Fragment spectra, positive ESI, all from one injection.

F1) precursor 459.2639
- [70.0679:189]
- [72.0828:125]
- [86.0954:100] (C5H12N+)
- [98.0625:151]
- [167.1201:223]
- [169.1331:361] (C9H17N2O+)
- [197.1301:234]
- [229.1526:344] (C11H21N2O3+)
- [245.1304:102]
- [263.1398:1000] (C14H19N2O3+)
- [264.1450:200]
- [348.1950:95]
- [360.1933:529] (C19H26N3O4+ (C5H9NO lost))
- [361.1938:265]
Annotation: Tentative composition C24H35N4O5+. (p = 0.58). tR 2.5 min.
Candidates for C24H34N4O5 [M+H]+, with the chance of each: CC(C)C(N)C(=O)N1CCCC1C(=O)N1CCCC1C(=O)NC(Cc1ccccc1)C(=O)O (in silico): 0.11; something else: 0.89

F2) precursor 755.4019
- [86.0981:73] (C5H12N+)
- [184.1080:121] (C8H14N3O2+)
- [195.0764:83] (C9H11N2O3+)
- [212.1026:725] (C9H14N3O3+)
- [229.1550:1000] (C11H21N2O3+)
- [230.1585:116]
- [244.1261:79] (C5H18N5O6+)
- [309.1482:87]
- [316.1494:142]
- [343.1982:127]
- [440.2484:763]
- [441.2525:226]
- [510.2190:64]
- [527.2493:76]
Annotation: Ion C33H55N8O12+, likely [M+H]+ of C33H54N8O12; structure open. (p = 0.88). tR 2.5 min.

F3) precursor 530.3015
- [116.0695:194] (C5H10NO2+)
- [120.0819:276] (C8H10N+)
- [155.0821:279] (C7H11N2O2+)
- [171.1185:120] (C13H15+)
- [217.1378:249]
- [229.1525:1000] (C11H21N2O3+)
- [230.1547:257]
- [245.1314:216] (C19H17+)
- [284.1287:178] (C17H18NO3+)
- [286.1850:150] (C12H24N5O3+)
- [302.1521:117] (C16H20N3O3+)
- [312.6865:117]
- [316.1676:158] (C17H22N3O3+)
- [383.2525:123] (C20H35N2O5+)
Annotation: [M+H]+ of C27H39N5O6; a weak lead is CCC(C)C(NC(=O)C1CCCN1C(=O)CNC(=O)C1CCCN1C(=O)C(N)Cc1ccccc1)C(=O)O or something close to it. Likely class: Polypeptides. A better scan would help confirm this. (p = 0.52). tR 2.5 min.
Candidates for C27H39N5O6 [M+H]+, with the chance of each: CCC(C)C(NC(=O)C1CCCN1C(=O)CNC(=O)C1CCCN1C(=O)C(N)Cc1ccccc1)C(=O)O: 0.29; CC(C)CC(NC(=O)C1CCCN1C(=O)CNC(=O)C1CCCN1C(=O)C(N)Cc1ccccc1)C(=O)O (in silico): 0.07; CCC(C)C(NC(=O)C1CCCN1C(=O)C(Cc1ccccc1)NC(=O)C1CCCN1C(=O)CN)C(=O)O: 0.03; something else: 0.61

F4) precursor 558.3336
- [70.0671:97]
- [171.1487:71] (C9H19N2O+)
- [199.1416:49]
- [229.1572:99]
- [230.1568:71]
- [263.1404:1000]
- [264.1405:190] (C18H18NO+)
- [360.1932:879] (C19H26N3O4+)
- [361.1931:176]
Annotation: [M+H]+ of C29H43N5O6; probably CC(C)C(N)C(=O)NC(C(=O)N1CCCC1C(=O)N1CCCC1C(=O)NC(Cc1ccccc1)C(=O)O)C(C)C or a near isomer. (p = 0.76). tR 2.6 min.
Candidates for C29H43N5O6 [M+H]+, with the chance of each: CC(C)C(N)C(=O)NC(C(=O)N1CCCC1C(=O)N1CCCC1C(=O)NC(Cc1ccccc1)C(=O)O)C(C)C: 0.76; something else: 0.24

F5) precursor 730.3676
- [147.1183:111]
- [167.0819:109] (C8H11N2O2+)
- [183.1544:120]
- [217.1329:527] (C13H17N2O+)
- [226.1570:177]
- [244.1677:1000]
- [245.1670:104]
- [340.1345:265]
- [391.2321:111]
- [417.0913:95]
- [459.2137:113]
- [484.2799:102]
- [488.2766:161]
- [730.3663:244] (precursor)
Annotation: Ion C35H52N7O8S+, likely [M+H]+ of C35H51N7O8S; structure open. A better scan would help confirm this. (p = 0.84). tR 2.7 min.
Candidates for C35H51N7O8S [M+H]+, with the chance of each: CSCCC(NC(=O)C1CCC(=O)N1)C(=O)N1CCCC1C(=O)NC(Cc1ccccc1)C(=O)N1CCCC1C(=O)NC(CCCCN)C(=O)O (in silico): 0.18; something else: 0.82

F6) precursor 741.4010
- [155.0822:169] (C7H11N2O2+)
- [183.1485:268] (C10H19N2O+)
- [217.1312:258]
- [230.1160:1000]
- [245.1265:177]
- [252.1332:218]
- [268.1624:193]
- [337.2263:222]
- [365.2211:165]
- [371.2134:189]
- [399.1969:165]
- [484.2899:457]
- [512.2893:537]
- [741.3950:567] (precursor)
Annotation: Ion C36H53N8O9+, likely [M+H]+ of C36H52N8O9; structure open. A better scan would help confirm this. (p = 0.76). tR 2.7 min.
Candidates for C36H52N8O9 [M+H]+, with the chance of each: CCC(C)C(NC(=O)C1CCCN1C(=O)CNC(=O)C1CCCN1C(=O)C(N)Cc1ccccc1)C(=O)N1CCCC1C(=O)NC(CC(N)=O)C(=O)O: 0.25; something else: 0.75

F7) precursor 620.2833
- [70.0676:211]
- [186.0993:167] (C6H12N5O2+)
- [211.1405:156] (C6H19N4O4+)
- [217.1365:1000] (C10H21N2OS+)
- [218.1401:164]
- [229.1606:263]
- [233.1003:237]
- [244.1364:146] (C12H22NO2S+)
- [245.1324:633]
- [257.1194:161]
- [261.0926:300]
- [263.1316:159]
- [360.1971:177]
- [390.2029:154]
Annotation: Tentative composition C29H42N5O8S+. A better scan would help confirm this. (p = 0.70). tR 2.8 min.
Candidates for C29H41N5O8S [M+H]+, with the chance of each: CSCCC(NC(=O)C(N)CCC(=O)O)C(=O)N1CCCC1C(=O)NC(Cc1ccccc1)C(=O)N1CCCC1C(=O)O (in silico): 0.14; something else: 0.86

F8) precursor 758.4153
- [70.0680:45]
- [199.1098:53]
- [217.1375:96]
- [218.1377:41]
- [227.1039:189]
- [229.1247:44]
- [245.1277:104] (C14H17N2O2+)
- [247.1282:48]
- [268.1697:139]
- [326.1709:49]
- [344.1848:1000]
- [345.1862:141]
- [588.3003:156]
- [589.3068:76]
Annotation: Ion C37H56N7O10+, likely [M+H]+ of C37H55N7O10; structure open. Likely class: Carboxylic acids and derivatives. (p = 0.87). tR 2.8 min.
Candidates for C37H55N7O10 [M+H]+, with the chance of each: CC(NC(=O)C(N)C(C)C)C(=O)N1CCCC1C(=O)NC(Cc1ccccc1)C(=O)N1CCCC1C(=O)NC(CCC(=O)O)C(=O)NC(C(=O)O)C(C)C (in silico): 0.22; something else: 0.78

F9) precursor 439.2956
- [70.0673:412]
- [86.0975:142] (C5H12N+)
- [98.0611:128] (C5H8NO+)
- [108.0618:88]
- [183.1490:561] (C10H19N2O+)
- [184.0185:91]
- [211.1394:279] (C6H19N4O4+)
- [229.1547:1000] (C11H21N2O3+)
- [230.1606:174]
- [310.1499:81]
- [326.2106:881]
- [327.2112:130]
- [359.6868:107]
- [408.1971:109]
Annotation: Tentative composition C22H39N4O5+. (p = 0.58). tR 2.8 min.
Candidates for C22H38N4O5 [M+H]+, with the chance of each: CC(C)CC(N)C(=O)N1CCCC1C(=O)N1CCCC1C(=O)NC(CC(C)C)C(=O)O: 0.06; CCC(C)C(N)C(=O)N1CCCC1C(=O)N1CCCC1C(=O)NC(C(=O)O)C(C)CC (in silico): 0.04; something else: 0.90

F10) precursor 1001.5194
- [136.0731:184]
- [155.0838:208] (C12H11+)
- [230.1166:892]
- [240.1752:179]
- [252.1391:230]
- [261.1228:172]
- [337.2264:723]
- [338.2312:333]
- [365.2182:1000]
- [390.1827:191]
- [552.2741:184]
- [594.3268:522]
- [596.3267:177]
- [1001.5075:456] (precursor)
Annotation: Ion C50H69N10O12+, likely [M+H]+ of C50H68N10O12; structure open. Likely class: Carboxylic acids and derivatives. A better scan would help confirm this. (p = 0.88). tR 2.8 min.

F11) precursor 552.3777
- [86.0982:118] (C5H12N+)
- [183.1610:134] (C9H19N4+)
- [195.0743:131]
- [211.1497:489] (C16H19+)
- [212.1534:243]
- [214.1336:115] (C13H16N3+)
- [229.1535:1000] (C11H21N2O3+)
- [303.1411:118]
- [314.1878:160]
- [337.2249:227] (C17H29N4O3+)
- [385.1580:115]
- [414.6874:144]
- [449.1626:137]
- [552.3800:115] (precursor)
Annotation: Ion C28H50N5O6+, likely [M+H]+ of C28H49N5O6; structure open. A better scan would help confirm this. (p = 0.84). tR 2.9 min.
Candidates for C28H49N5O6 [M+H]+, with the chance of each: CCC(C)C(N)C(=O)N1CCCC1C(=O)NC(C(=O)N1CCCC1C(=O)NC(C(=O)O)C(C)CC)C(C)CC (in silico): 0.13; CC(C)CC(N)C(=O)N1CCCC1C(=O)NC(CC(C)C)C(=O)N1CCCC1C(=O)NC(CC(C)C)C(=O)O: 0.04; something else: 0.83

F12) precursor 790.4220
- [136.0791:99]
- [155.0864:178] (C12H11+)
- [229.1557:543] (C11H21N2O3+)
- [230.1607:87]
- [233.1264:366]
- [261.1240:226] (C14H17N2O3+)
- [263.1438:99]
- [286.1718:170] (C8H24N5O6+)
- [383.2300:1000]
- [384.2289:323]
- [408.1857:135]
- [505.2500:102]
- [531.2911:135]
- [790.4251:233]
Annotation: [M+H]+ of C41H55N7O9; a weak lead is CCC(C)C(NC(=O)C1CCCN1C(=O)CNC(=O)C1CCCN1C(=O)C(Cc1ccccc1)NC(=O)C1CCCN1C(=O)C(N)Cc1ccc(O)cc1)C(=O)O or something close to it. (p = 0.66). tR 2.9 min.
Candidates for C41H55N7O9 [M+H]+, with the chance of each: CCC(C)C(NC(=O)C1CCCN1C(=O)CNC(=O)C1CCCN1C(=O)C(Cc1ccccc1)NC(=O)C1CCCN1C(=O)C(N)Cc1ccc(O)cc1)C(=O)O: 0.66; something else: 0.34

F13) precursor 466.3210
- [123.0805:186] (C8H11O+)
- [158.0845:304]
- [171.1104:194]
- [209.1298:271]
- [210.1392:186]
- [213.1665:397]
- [226.1718:203]
- [227.1451:408] (C16H19O+)
- [229.1628:217]
- [319.2415:262] (C24H31+)
- [337.2531:983] (C24H33O+)
- [338.2529:304] (C16H36NO6+)
- [412.2842:1000] (C26H38NO3+ (3 H2O lost))
- [413.2898:496]
Annotation: Tentative composition C26H44NO6+. (p = 0.87). tR 3.6 min.

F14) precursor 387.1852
- [81.0352:84] (C5H5O+)
- [85.0308:103]
- [93.0698:116] (C7H9+)
- [103.0586:125]
- [105.0709:1000] (C8H9+)
- [111.0434:81] (C6H7O2+)
- [119.0554:116]
- [121.0708:147]
- [245.1099:66]
- [262.0687:91]
- [275.0622:78]
- [311.0761:91]
- [325.0920:81]
- [359.2626:66]
Annotation: Ion C22H27O6+, likely [M+H]+ of C22H26O6; structure open. A better scan would help confirm this. (p = 0.74). tR 4.1 min.
Candidates for C22H26O6 [M+H]+, with the chance of each: Cc1ccc(C2OC3COC(c4ccc(C)cc4)OC3C(C(O)CO)O2)cc1: 0.37; Cc1ccc(C2OCC(C3OC(c4ccc(C)cc4)OC3C(O)CO)O2)cc1: 0.04; Cc1ccc(C2OCC(C(O)C(O)C3COC(c4ccc(C)cc4)O3)O2)cc1: 0.03; something else: 0.56

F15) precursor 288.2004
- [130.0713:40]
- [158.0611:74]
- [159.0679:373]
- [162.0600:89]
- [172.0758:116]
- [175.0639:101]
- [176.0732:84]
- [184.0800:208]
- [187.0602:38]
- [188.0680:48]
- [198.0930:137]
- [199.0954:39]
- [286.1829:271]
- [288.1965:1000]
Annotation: Tentative composition C18H26NO2+. tR 4.3 min.

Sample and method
Organism or sample type: Pseudomonas aeruginosa
Acquired on: microTOF LC
Preparation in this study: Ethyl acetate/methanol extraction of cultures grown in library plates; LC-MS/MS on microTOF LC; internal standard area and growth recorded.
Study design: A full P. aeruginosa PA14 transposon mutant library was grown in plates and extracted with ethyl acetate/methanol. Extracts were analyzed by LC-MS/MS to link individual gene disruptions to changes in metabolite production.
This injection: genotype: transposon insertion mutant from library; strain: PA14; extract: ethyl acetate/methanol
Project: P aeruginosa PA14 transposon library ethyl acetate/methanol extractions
